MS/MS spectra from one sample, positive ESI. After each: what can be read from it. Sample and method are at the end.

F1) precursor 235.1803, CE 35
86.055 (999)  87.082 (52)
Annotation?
Ion formula probably C14H23N2O+. Much of the strong signal is not assigned to this ion. RT 10.5 min.

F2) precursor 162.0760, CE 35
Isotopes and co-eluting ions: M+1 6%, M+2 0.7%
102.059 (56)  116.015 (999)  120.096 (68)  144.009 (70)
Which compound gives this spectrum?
Ion formula probably C6H12NO4+. A better scan would help confirm this. Much of the strong signal is not assigned to this ion. RT 10.6 min.

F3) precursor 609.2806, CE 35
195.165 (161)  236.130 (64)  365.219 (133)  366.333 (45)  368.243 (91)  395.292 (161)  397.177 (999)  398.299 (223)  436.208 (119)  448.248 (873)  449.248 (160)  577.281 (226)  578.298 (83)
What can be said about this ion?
Tentatively Reserpine, COC(=O)C1C2CC3c4[nH]c5cc(OC)ccc5c4CCN3CC2CC(OC(=O)c2cc(OC)c(OC)c(OC)c2)C1OC (C33H40N2O9, [M+H]+). A better scan would help confirm this. RT 10.2 min.
Ranked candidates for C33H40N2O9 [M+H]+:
  Reserpine, COC(=O)C1C2CC3c4[nH]c5cc(OC)ccc5c4CCN3CC2CC(OC(=O)c2cc(OC)c(OC)c(OC)c2)C1OC (0.64)
  Methoserpidine, COC(=O)C1C2CC3c4[nH]c5ccc(OC)cc5c4CCN3CC2CC(OC(=O)c2cc(OC)c(OC)c(OC)c2)C1OC (0.03)
  not listed (0.33)
Annotated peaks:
  m/z 236.130 C13H18NO3+
  m/z 365.219 C17H33O8+
  m/z 368.243 C20H34NO5+
  m/z 448.248 C28H34NO4+ (loss of C5H7NO5)

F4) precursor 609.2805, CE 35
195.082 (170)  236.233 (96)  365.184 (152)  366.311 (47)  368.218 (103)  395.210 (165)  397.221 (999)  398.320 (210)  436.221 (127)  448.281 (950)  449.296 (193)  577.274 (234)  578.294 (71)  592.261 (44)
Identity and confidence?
Tentatively Reserpine, COC(=O)C1C2CC3c4[nH]c5cc(OC)ccc5c4CCN3CC2CC(OC(=O)c2cc(OC)c(OC)c(OC)c2)C1OC (C33H40N2O9, [M+H]+). A better scan would help confirm this. RT 10.2 min.
Ranked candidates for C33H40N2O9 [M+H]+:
  Reserpine, COC(=O)C1C2CC3c4[nH]c5cc(OC)ccc5c4CCN3CC2CC(OC(=O)c2cc(OC)c(OC)c(OC)c2)C1OC (0.64)
  Methoserpidine, COC(=O)C1C2CC3c4[nH]c5ccc(OC)cc5c4CCN3CC2CC(OC(=O)c2cc(OC)c(OC)c(OC)c2)C1OC (0.03)
  not listed (0.33)
Annotated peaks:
  m/z 195.082 C14H11O+
  m/z 448.281 C29H38NO3+ (loss of C4H3NO6)

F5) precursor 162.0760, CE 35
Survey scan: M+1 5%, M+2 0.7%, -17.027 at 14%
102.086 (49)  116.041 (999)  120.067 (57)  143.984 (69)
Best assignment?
Ion formula C6H12NO4+; adduct and structure open. A better scan would help confirm this. Much of the strong signal is not assigned to this ion. RT 10.4 min.

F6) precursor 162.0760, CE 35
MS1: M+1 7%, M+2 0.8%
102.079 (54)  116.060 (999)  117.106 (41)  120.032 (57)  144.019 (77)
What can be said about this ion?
Ion formula probably C6H12NO4+. A better scan would help confirm this. Much of the strong signal is not assigned to this ion. RT 10.7 min.

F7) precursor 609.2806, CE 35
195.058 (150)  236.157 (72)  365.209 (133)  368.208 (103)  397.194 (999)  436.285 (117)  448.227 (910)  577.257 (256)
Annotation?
Tentatively Reserpine, COC(=O)C1C2CC3c4[nH]c5cc(OC)ccc5c4CCN3CC2CC(OC(=O)c2cc(OC)c(OC)c(OC)c2)C1OC (C33H40N2O9, [M+H]+). A better scan would help confirm this. RT 10.8 min.
Ranked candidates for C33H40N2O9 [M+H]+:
  Reserpine, COC(=O)C1C2CC3c4[nH]c5cc(OC)ccc5c4CCN3CC2CC(OC(=O)c2cc(OC)c(OC)c(OC)c2)C1OC (0.66)
  Methoserpidine, COC(=O)C1C2CC3c4[nH]c5ccc(OC)cc5c4CCN3CC2CC(OC(=O)c2cc(OC)c(OC)c(OC)c2)C1OC (0.14)
  not listed (0.20)
Annotated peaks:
  m/z 368.208 C19H30NO6+
  m/z 436.285 C28H38NO3+ (loss of C5H3NO6)
  m/z 448.227 C31H30NO2+ (loss of C2H11NO7)
  m/z 577.257 C32H37N2O8+ (loss of CH4O)

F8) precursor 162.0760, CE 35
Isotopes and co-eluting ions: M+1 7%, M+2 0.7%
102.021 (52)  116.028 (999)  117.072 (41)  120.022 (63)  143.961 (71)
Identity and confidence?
Ion formula probably C6H12NO4+. A better scan would help confirm this. Much of the strong signal is not assigned to this ion. RT 10.8 min.

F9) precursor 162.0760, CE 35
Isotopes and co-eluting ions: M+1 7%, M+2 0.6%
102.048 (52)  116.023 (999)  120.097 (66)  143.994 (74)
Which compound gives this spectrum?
Ion formula probably C6H12NO4+. A better scan would help confirm this. Much of the strong signal is not assigned to this ion. RT 10.7 min.

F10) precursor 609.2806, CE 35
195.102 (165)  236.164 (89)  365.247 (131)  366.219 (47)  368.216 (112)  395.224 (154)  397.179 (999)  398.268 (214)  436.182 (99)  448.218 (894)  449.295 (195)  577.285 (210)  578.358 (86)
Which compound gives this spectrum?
Tentatively Reserpine, COC(=O)C1C2CC3c4[nH]c5cc(OC)ccc5c4CCN3CC2CC(OC(=O)c2cc(OC)c(OC)c(OC)c2)C1OC (C33H40N2O9, [M+H]+). A better scan would help confirm this. RT 10.1 min.
Ranked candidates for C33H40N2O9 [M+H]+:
  Reserpine, COC(=O)C1C2CC3c4[nH]c5cc(OC)ccc5c4CCN3CC2CC(OC(=O)c2cc(OC)c(OC)c(OC)c2)C1OC (0.64)
  Methoserpidine, COC(=O)C1C2CC3c4[nH]c5ccc(OC)cc5c4CCN3CC2CC(OC(=O)c2cc(OC)c(OC)c(OC)c2)C1OC (0.03)
  not listed (0.33)
Annotated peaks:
  m/z 195.102 C11H15O3+
  m/z 236.164 C14H22NO2+
  m/z 365.247 C25H33O2+
  m/z 366.219 C27H28N+
  m/z 398.268 C25H36NO3+

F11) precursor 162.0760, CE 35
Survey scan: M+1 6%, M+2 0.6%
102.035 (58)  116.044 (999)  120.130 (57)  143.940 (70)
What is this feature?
Ion formula C6H12NO4+; adduct and structure open. A better scan would help confirm this. Much of the strong signal is not assigned to this ion. RT 10.4 min.

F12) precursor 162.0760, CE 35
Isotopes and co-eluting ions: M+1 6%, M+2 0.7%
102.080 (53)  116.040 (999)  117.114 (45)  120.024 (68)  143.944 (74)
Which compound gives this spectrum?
Ion formula probably C6H12NO4+. A better scan would help confirm this. Much of the strong signal is not assigned to this ion. RT 10.6 min.

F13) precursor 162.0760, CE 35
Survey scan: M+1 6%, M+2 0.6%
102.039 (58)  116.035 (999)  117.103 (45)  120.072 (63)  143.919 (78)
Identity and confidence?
Ion formula probably C6H12NO4+. RT 10.6 min.
Annotated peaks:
  m/z 116.035 C4H6NO3+ (loss of C2H6O)

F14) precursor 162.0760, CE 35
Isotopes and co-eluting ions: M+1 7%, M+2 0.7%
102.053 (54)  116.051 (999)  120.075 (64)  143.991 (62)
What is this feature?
Ion formula probably C6H12NO4+. A better scan would help confirm this. Much of the strong signal is not assigned to this ion. RT 10.5 min.

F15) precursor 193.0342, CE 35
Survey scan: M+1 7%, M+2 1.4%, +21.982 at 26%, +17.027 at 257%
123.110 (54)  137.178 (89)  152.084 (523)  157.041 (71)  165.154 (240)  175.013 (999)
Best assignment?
Reads as inorganic or metal-containing ion. A better scan would help confirm this. RT 10.5 min.

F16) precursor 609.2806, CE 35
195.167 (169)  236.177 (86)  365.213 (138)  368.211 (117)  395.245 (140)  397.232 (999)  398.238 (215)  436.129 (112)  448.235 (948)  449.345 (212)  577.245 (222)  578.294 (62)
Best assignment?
Tentatively Reserpine, COC(=O)C1C2CC3c4[nH]c5cc(OC)ccc5c4CCN3CC2CC(OC(=O)c2cc(OC)c(OC)c(OC)c2)C1OC (C33H40N2O9, [M+H]+). A better scan would help confirm this. RT 10.1 min.
Ranked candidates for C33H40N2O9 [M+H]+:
  Reserpine, COC(=O)C1C2CC3c4[nH]c5cc(OC)ccc5c4CCN3CC2CC(OC(=O)c2cc(OC)c(OC)c(OC)c2)C1OC (0.64)
  Methoserpidine, COC(=O)C1C2CC3c4[nH]c5ccc(OC)cc5c4CCN3CC2CC(OC(=O)c2cc(OC)c(OC)c(OC)c2)C1OC (0.03)
  not listed (0.33)
Annotated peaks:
  m/z 365.213 C24H29O3+
  m/z 397.232 C20H33N2O6+
  m/z 448.235 C24H34NO7+ (loss of C9H7NO2)

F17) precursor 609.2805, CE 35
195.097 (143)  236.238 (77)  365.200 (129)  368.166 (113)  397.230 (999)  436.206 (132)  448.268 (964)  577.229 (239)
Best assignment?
Ion formula C33H41N2O9+; adduct and structure open. A better scan would help confirm this. RT 10.9 min.

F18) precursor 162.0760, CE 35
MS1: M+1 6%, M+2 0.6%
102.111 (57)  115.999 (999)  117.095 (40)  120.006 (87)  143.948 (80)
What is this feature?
Ion formula probably C6H12NO4+. Much of the strong signal is not assigned to this ion. RT 10.9 min.

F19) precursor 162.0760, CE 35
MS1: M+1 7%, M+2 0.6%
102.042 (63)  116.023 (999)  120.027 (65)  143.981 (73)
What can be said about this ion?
Ion formula probably C6H12NO4+. A better scan would help confirm this. Much of the strong signal is not assigned to this ion. RT 10.5 min.

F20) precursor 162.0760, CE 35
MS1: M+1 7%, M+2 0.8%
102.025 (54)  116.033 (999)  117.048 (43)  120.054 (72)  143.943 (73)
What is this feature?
Ion formula probably C6H12NO4+. A better scan would help confirm this. RT 10.5 min.
Annotated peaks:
  m/z 116.033 C4H6NO3+ (loss of C2H6O)

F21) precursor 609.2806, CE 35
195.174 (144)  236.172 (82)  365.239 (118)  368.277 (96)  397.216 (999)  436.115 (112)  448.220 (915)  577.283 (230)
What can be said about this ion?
[M+H]+ of C33H40N2O9; a weak lead is Reserpine, COC(=O)C1C2CC3c4[nH]c5cc(OC)ccc5c4CCN3CC2CC(OC(=O)c2cc(OC)c(OC)c(OC)c2)C1OC or something close to it. Likely class: Corynanthean-type alkaloids. RT 10.8 min.
Ranked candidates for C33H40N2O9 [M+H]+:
  Reserpine, COC(=O)C1C2CC3c4[nH]c5cc(OC)ccc5c4CCN3CC2CC(OC(=O)c2cc(OC)c(OC)c(OC)c2)C1OC (0.44)
  Methoserpidine, COC(=O)C1C2CC3c4[nH]c5ccc(OC)cc5c4CCN3CC2CC(OC(=O)c2cc(OC)c(OC)c(OC)c2)C1OC (0.10)
  not listed (0.46)
Annotated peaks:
  m/z 195.174 C13H23O+

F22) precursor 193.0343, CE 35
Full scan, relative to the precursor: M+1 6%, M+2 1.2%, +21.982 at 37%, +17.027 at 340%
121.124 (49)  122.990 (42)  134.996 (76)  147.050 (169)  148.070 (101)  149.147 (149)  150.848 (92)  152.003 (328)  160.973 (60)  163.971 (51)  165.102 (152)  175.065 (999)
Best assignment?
Reads as inorganic or metal-containing ion. A better scan would help confirm this. RT 10.4 min.

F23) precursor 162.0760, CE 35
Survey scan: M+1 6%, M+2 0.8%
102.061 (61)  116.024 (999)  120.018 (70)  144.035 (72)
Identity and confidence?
Ion formula probably C6H12NO4+. A better scan would help confirm this. Much of the strong signal is not assigned to this ion. RT 10.9 min.

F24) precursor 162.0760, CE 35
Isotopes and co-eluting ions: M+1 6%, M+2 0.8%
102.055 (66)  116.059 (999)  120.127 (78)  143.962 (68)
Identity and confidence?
Ion formula probably C6H12NO4+. A better scan would help confirm this. Much of the strong signal is not assigned to this ion. RT 10.8 min.

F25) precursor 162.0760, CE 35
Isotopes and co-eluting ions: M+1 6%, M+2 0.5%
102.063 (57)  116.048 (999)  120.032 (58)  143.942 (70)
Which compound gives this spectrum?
Ion formula C6H12NO4+; adduct and structure open. A better scan would help confirm this. RT 10.4 min.

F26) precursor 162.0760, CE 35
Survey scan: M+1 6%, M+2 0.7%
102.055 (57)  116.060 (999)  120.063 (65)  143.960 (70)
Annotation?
Ion formula C6H12NO4+; adduct and structure open. A better scan would help confirm this. Much of the strong signal is not assigned to this ion. RT 10.4 min.

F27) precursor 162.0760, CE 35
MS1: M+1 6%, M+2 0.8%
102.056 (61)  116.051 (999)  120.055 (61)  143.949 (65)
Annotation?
Ion formula C6H12NO4+; adduct and structure open. A better scan would help confirm this. Much of the strong signal is not assigned to this ion. RT 10.5 min.

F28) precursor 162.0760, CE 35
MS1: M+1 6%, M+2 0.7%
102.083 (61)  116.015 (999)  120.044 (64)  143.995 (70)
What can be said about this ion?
Ion formula probably C6H12NO4+. A better scan would help confirm this. Much of the strong signal is not assigned to this ion. RT 10.7 min.

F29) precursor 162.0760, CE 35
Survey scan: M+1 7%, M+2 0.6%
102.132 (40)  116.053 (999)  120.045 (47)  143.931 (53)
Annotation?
Ion formula probably C6H12NO4+. A better scan would help confirm this. Much of the strong signal is not assigned to this ion. RT 10.6 min.

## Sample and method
Species named by the depositors: Cucurbita maxima
Acquired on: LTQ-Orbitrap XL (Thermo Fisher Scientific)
This injection: isolate: KDRI2022_SE67_CM0001; tissue: fruit; organism: Cucurbita maxima; treatment: raw
Title: LC-MS analysis of boiled squash
